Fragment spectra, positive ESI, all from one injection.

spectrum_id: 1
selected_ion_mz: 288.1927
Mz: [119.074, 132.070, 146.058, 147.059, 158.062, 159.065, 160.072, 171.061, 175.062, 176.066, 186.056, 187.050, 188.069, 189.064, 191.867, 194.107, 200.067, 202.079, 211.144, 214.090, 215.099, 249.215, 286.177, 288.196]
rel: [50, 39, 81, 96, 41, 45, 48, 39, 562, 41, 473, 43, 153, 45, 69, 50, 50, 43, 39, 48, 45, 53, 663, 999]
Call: The ion is C18H26NO2+. RT = 316 s

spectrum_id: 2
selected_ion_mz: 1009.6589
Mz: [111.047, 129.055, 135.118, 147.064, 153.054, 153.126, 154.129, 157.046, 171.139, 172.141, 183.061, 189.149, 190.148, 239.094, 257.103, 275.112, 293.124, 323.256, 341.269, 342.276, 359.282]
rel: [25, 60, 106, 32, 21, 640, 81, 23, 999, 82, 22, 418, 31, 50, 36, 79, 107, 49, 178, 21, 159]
label: [null, "C6H9O3+", "C10H15+", null, null, "C10H17O+", null, null, "C10H19O2+", null, null, "C10H21O3+", null, "C12H15O5+", null, "C12H19O7+", "C12H21O8+", "C20H35O3+", "C20H37O4+", null, "C20H39O5+"]
Call: Ion formula probably C52H97O18+. (p = 0.71). RT = 318 s.
Structure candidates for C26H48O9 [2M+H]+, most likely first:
Rha-C10-C10, CCCCCCCC(CC(=O)O)OC(=O)CC(CCCCCCC)OC1OC(C)C(O)C(O)C1O (30%)
something else (70%)

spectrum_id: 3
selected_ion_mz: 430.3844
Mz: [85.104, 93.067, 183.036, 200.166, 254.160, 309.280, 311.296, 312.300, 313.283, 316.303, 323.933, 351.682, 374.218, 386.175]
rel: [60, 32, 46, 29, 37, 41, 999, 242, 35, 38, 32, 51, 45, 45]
label: [null, null, null, null, null, null, "C20H39O2+ (C5H13NO2 lost)", null, null, null, null, null, null, null]
Call: Tentatively bis(2-hydroxyethyl)-methyl-(2-octadecanoyloxyethyl)azanium, CCCCCCCCCCCCCCCCCC(=O)OCC[N+](C)(CCO)CCO or a related isomer (C25H52NO4, [M]+). (p = 0.59). RT = 321 s.
Structure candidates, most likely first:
bis(2-hydroxyethyl)-methyl-(2-octadecanoyloxyethyl)azanium, CCCCCCCCCCCCCCCCCC(=O)OCC[N+](C)(CCO)CCO as [M]+ (59%)
2-(2-prop-2-enoxyethoxy)ethyl octadecanoate, C=CCOCCOCCOC(=O)CCCCCCCCCCCCCCCCC as [M+NH4]+ (4%)
2-[2-[2-(methylamino)ethoxy]ethoxy]ethyl octadecanoate, CCCCCCCCCCCCCCCCCC(=O)OCCOCCOCCNC as [M+H]+ (3%)
something else (34%)

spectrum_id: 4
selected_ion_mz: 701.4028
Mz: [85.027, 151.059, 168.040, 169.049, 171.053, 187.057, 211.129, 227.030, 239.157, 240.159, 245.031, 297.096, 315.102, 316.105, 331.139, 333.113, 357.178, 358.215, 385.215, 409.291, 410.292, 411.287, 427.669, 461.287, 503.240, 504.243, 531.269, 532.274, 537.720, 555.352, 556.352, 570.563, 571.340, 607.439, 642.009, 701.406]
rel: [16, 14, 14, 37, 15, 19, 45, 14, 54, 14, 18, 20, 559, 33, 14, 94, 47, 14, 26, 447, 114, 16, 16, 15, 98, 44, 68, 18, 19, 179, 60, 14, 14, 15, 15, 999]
label: [null, null, null, null, null, null, "C10H20NaO3+", null, null, null, null, null, null, null, null, null, null, null, null, null, null, null, null, null, null, null, null, null, null, null, null, null, null, null, null, "C34H62NaO13+ precursor"]
Call: Tentatively CCCCCCCCCC(CC(=O)O)OC(=O)CC(CCCCCCC)OC1OC(C)C(O)C(O)C1OC1OC(C)C(O)C(O)C1O or a related isomer (C34H62O13, [M+Na]+). Class: Fatty Acyls. (p = 0.52). RT = 324 s.
Structure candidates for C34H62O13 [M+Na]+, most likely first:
CCCCCCCCCC(CC(=O)O)OC(=O)CC(CCCCCCC)OC1OC(C)C(O)C(O)C1OC1OC(C)C(O)C(O)C1O (38%)
something else (62%)

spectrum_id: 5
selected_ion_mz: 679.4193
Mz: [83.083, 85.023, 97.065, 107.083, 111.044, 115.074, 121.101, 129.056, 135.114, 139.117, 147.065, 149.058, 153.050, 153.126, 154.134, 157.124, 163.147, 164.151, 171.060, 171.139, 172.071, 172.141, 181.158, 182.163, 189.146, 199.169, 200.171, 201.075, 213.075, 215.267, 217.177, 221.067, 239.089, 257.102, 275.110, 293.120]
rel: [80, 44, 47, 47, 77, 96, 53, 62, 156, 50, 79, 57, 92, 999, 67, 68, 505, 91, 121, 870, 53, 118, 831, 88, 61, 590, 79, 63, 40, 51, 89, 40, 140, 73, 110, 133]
label: [null, null, "C6H9O+", null, "C6H7O2+", "C6H11O2+", "C9H13+", "C6H9O3+", null, null, "C6H11O4+", "C9H9O2+", null, "C10H17O+", null, null, "C12H19+", null, null, "C10H19O2+", null, null, "C12H21O+", null, null, "C12H23O2+", null, "C9H13O5+", "C10H13O5+", null, null, "C8H13O7+", "C12H15O5+", "C12H17O6+", "C12H19O7+", null]
Call: Tentatively CCCCCCCCCC(CC(=O)OC(CCCCCCC)CC(=O)O)OC1OC(C)C(O)C(O)C1OC1OC(C)C(O)C(O)C1O or a related isomer (C34H62O13, [M+H]+). Class: Fatty Acyls. (p = 0.52). RT = 324 s.
Structure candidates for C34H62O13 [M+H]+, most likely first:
CCCCCCCCCC(CC(=O)OC(CCCCCCC)CC(=O)O)OC1OC(C)C(O)C(O)C1OC1OC(C)C(O)C(O)C1O (18%)
CCCCCCCCCC(CC(=O)O)OC(=O)CC(CCCCCCC)OC1OC(C)C(O)C(O)C1OC1OC(C)C(O)C(O)C1O (14%)
something else (68%)

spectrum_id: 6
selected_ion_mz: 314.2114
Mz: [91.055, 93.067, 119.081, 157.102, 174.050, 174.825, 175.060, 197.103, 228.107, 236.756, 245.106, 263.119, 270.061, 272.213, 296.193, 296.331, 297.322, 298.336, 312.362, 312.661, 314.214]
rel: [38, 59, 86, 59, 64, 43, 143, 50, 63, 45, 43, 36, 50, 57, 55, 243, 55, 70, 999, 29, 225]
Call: Ion formula probably C20H28NO2+. This scan alone may not settle the call. Some main peaks are unassigned, so the spectrum may be mixed. RT = 335 s

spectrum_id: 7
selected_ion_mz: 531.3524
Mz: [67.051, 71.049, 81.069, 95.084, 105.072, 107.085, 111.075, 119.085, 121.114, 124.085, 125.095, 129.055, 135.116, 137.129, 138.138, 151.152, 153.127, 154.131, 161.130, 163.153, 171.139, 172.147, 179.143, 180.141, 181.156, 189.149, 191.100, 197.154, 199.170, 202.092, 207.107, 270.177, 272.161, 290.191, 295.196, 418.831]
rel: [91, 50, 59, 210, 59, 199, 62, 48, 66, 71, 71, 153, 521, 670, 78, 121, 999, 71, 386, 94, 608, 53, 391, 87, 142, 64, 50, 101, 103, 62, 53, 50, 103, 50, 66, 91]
label: [null, "C4H7O+", "C6H9+", "C7H11+", null, "C8H11+", null, "C9H11+", null, null, "C8H13O+", "C6H9O3+", "C10H15+", null, null, null, "C10H17O+", null, null, null, "C10H19O2+", null, "C12H19O+", null, null, "C10H21O3+", null, "C12H21O2+", "C12H23O2+", null, null, null, null, null, null, null]
Call: C28H51O9+; most likely C28H50O9 as [M+H]+. No structure assigned. Class: Fatty Acyls. (p = 0.81). RT = 337 s.
Structure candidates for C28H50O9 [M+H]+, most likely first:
CCCCCCC=CCC(CC(=O)OC(CCCCCCC)CC(=O)O)OC1OC(C)C(O)C(O)C1O (30%)
CCCCCCCC=CC(CC(=O)O)OC(=O)CC(CCCCCCC)OC1OC(C)C(O)C(O)C1O (in silico) (4%)
something else (66%)

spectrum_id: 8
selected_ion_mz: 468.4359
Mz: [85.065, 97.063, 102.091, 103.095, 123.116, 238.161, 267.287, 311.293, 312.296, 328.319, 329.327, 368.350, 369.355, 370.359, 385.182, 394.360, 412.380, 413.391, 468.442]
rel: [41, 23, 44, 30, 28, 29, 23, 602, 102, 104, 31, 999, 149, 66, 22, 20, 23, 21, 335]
label: ["C5H9O+", null, "C5H12NO+", null, null, null, null, "C20H39O2+ (C9H19NO lost)", null, "C20H42NO2+ (C9H16O lost)", null, "C23H46NO2+ (C6H12O lost)", null, null, null, null, null, null, "C29H58NO3+ precursor"]
Call: Tentatively CCCCCCCCCCCCCCCCCC(=O)OCCN1C(C)(C)CC(O)CC1(C)C or a related isomer (C29H57NO3, [M+H]+). Class: Fatty Acyls. (p = 0.61). RT = 342 s.
Structure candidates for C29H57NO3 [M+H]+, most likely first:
CCCCCCCCCCCCCCCCCC(=O)OCCN1C(C)(C)CC(O)CC1(C)C (61%)
something else (39%)

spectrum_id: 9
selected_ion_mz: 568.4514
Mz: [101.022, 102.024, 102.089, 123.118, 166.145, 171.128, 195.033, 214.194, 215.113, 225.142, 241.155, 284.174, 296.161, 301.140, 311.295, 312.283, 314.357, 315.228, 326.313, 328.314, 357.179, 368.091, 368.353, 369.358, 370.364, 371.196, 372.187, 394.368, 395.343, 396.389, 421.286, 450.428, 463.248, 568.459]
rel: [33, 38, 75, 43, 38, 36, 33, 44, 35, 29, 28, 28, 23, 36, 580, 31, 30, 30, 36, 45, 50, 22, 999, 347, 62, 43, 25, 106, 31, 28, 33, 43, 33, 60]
label: [null, null, null, "C9H15+", null, null, null, null, null, null, null, null, null, null, "C20H39O2+", null, null, null, null, null, null, null, "C23H46NO2+", null, null, null, null, "C25H48NO2+ (C8H14O4 lost)", null, null, null, "C29H56NO2+ (C4H6O4 lost)", null, "C33H62NO6+ precursor"]
Call: C33H62NO6+; most likely C33H61NO6 as [M+H]+. No structure assigned. (p = 0.81). RT = 349 s.
Structure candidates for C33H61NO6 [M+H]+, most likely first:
CCCCCCCCCCCCCCCCCC(=O)OCCN1C(C)(C)CC(OC(=O)CCC(=O)O)CC1(C)C (in silico) (21%)
something else (79%)

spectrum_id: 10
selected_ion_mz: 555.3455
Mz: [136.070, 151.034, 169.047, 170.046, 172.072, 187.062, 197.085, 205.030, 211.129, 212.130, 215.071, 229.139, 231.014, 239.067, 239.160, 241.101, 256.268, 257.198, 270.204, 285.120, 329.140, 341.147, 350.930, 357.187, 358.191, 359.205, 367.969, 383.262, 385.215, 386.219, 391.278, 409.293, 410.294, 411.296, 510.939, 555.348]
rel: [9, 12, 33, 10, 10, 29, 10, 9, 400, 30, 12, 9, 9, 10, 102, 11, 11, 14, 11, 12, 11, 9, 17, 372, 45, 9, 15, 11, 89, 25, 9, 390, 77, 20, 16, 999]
label: [null, null, "C6H10NaO4+", null, null, "C8H11O5+", null, null, "C10H20NaO3+", null, null, null, null, null, "C12H24NaO3+", null, null, null, null, null, null, null, null, null, null, null, null, null, null, null, null, "C22H42NaO5+ (C6H10O4 lost)", null, null, null, "C28H52NaO9+ precursor"]
Call: Tentatively CCCCCCCCCC(CC(=O)O)OC(=O)CC(CCCCCCC)OC1OC(C)C(O)C(O)C1O or a related isomer (C28H52O9, [M+Na]+). Class: Fatty Acyls. (p = 0.52). RT = 351 s.
Structure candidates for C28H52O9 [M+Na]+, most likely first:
CCCCCCCCCC(CC(=O)O)OC(=O)CC(CCCCCCC)OC1OC(C)C(O)C(O)C1O (40%)
CCCCCCCCCC(CC(=O)OC(CCCCCCC)CC(=O)O)OC1OC(C)C(O)C(O)C1O (15%)
something else (45%)

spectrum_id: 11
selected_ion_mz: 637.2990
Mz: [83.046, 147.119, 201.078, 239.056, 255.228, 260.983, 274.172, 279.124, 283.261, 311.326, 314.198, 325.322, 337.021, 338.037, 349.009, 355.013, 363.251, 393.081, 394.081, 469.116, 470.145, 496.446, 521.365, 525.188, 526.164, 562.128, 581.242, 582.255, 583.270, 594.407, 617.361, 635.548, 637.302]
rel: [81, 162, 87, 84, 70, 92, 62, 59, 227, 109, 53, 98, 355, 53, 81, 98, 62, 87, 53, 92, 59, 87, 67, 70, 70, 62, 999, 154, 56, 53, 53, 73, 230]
label: ["C3H8NaO+", null, null, null, null, null, "C10H25N3NaO4+", null, null, null, null, "C20H41N2O+", null, null, null, null, null, null, "C9H17N5NaO11+", "C11H22N6NaO13+ (C12H24 lost)", null, null, null, null, null, null, "C19H38N6NaO13+ (C4H8 lost)", "C20H41N5NaO13+ (C3H5N lost)", null, null, null, null, "C23H46N6NaO13+ precursor"]
Call: [M+Na]+ of C23H46N6O13; probably Neomycin, NCC1OC(OC2C(CO)OC(OC3C(O)C(N)CC(N)C3OC3OC(CN)C(O)C(O)C3N)C2O)C(N)C(O)C1O or a near isomer. This scan alone may not settle the call. (p = 0.74). RT = 378 s.
Structure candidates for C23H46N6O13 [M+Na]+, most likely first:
Neomycin, NCC1OC(OC2C(CO)OC(OC3C(O)C(N)CC(N)C3OC3OC(CN)C(O)C(O)C3N)C2O)C(N)C(O)C1O (40%)
something else (60%)

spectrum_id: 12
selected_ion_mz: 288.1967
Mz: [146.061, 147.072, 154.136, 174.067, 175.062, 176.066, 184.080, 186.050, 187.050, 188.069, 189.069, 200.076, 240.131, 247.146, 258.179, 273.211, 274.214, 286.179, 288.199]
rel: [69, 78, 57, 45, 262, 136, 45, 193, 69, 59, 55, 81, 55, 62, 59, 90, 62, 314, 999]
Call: The ion is C18H26NO2+. This scan alone may not settle the call. RT = 381 s

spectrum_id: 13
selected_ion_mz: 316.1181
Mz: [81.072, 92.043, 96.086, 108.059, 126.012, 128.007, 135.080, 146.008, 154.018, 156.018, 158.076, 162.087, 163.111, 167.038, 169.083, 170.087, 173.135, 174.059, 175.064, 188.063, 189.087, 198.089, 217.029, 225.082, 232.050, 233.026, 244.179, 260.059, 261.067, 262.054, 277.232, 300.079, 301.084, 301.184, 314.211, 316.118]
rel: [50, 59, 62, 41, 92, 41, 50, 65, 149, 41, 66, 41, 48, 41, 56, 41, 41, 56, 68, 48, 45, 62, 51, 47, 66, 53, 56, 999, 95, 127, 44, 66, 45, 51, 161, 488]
label: [null, null, null, "C4H11ClN+", "C6H5ClN+ (C11H14N2O lost)", null, "C9H11O+ (C8H8ClN3 lost)", null, null, null, null, null, "C11H15O+ (C6H4ClN3 lost)", "C8H8ClN2+ (C9H11NO lost)", null, null, null, null, "C7H12ClN2O+ (C10H7N lost)", null, null, null, null, null, "C13H11ClNO+ (C4H8N2 lost)", null, null, "C13H11ClN3O+ (C4H8 lost)", null, null, null, null, null, null, null, "C17H19ClN3O+ precursor"]
Call: [M+H]+ of C17H18ClN3O; best candidate, uncertain: Bumetrizole, Cc1cc(-n2nc3ccc(Cl)cc3n2)c(O)c(C(C)(C)C)c1. Class: Azoles. (p = 0.56). RT = 415 s.
Structure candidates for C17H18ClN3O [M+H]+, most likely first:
Bumetrizole, Cc1cc(-n2nc3ccc(Cl)cc3n2)c(O)c(C(C)(C)C)c1 (56%)
something else (44%)

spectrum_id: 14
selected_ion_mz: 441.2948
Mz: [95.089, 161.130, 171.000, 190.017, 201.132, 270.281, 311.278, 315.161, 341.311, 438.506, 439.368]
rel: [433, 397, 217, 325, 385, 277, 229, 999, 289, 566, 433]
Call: Ion formula probably C26H42NaO4+. Another ion of the same compound would help confirm this. RT = 436 s

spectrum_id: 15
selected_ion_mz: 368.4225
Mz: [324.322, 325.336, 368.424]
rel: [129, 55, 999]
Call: Ion formula probably C25H54N+. RT = 437 s

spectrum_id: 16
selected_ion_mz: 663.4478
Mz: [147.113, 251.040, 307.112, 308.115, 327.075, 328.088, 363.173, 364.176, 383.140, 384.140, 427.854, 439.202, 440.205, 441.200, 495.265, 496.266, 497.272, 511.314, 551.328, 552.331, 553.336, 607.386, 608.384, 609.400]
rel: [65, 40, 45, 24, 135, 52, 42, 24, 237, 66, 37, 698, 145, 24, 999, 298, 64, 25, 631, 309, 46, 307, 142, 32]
label: [null, null, null, null, "C18H16O4P+", null, null, null, "C22H24O4P+", null, null, "C26H32O4P+", null, null, "C30H40O4P+ (C12H24 lost)", null, null, null, "C34H48O4P+ (C8H16 lost)", null, null, "C38H56O4P+ (C4H8 lost)", null, null]
Call: [M+H]+ of C42H63O4P, probably Tris(2,4-di-tert-butylphenyl)phosphate, CC(C)(C)c1ccc(OP(=O)(Oc2ccc(C(C)(C)C)cc2C(C)(C)C)Oc2ccc(C(C)(C)C)cc2C(C)(C)C)c(C(C)(C)C)c1. Class: Organic phosphoric acids and derivatives. (p = 0.83). RT = 452 s.
Structure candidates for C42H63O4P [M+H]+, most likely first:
Tris(2,4-di-tert-butylphenyl)phosphate, CC(C)(C)c1ccc(OP(=O)(Oc2ccc(C(C)(C)C)cc2C(C)(C)C)Oc2ccc(C(C)(C)C)cc2C(C)(C)C)c(C(C)(C)C)c1 (83%)
something else (17%)

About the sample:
Organism or sample type: Pseudomonas aeruginosa
MS platform: microTOF LC
Preparation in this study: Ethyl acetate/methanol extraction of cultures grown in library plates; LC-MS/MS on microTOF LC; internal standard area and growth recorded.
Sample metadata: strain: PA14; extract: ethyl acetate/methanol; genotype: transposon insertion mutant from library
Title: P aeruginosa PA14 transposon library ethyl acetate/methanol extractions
